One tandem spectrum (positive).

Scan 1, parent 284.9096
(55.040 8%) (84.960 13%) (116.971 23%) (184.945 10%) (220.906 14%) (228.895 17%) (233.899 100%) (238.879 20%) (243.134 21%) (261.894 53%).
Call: Reads as inorganic or metal-containing ion. (p = 0.80). RT = 456 s

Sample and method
Source given for the study: food fermentation metagenome
MS platform: Q Exactive
Preparation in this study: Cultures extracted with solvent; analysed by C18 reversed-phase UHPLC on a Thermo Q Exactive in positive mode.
Method: C18 RP-UHPLC positive, Q Exactive
Data set: cheese cultures - Jan 2018
Tags: cheese, bacteria, fungi, untargeted
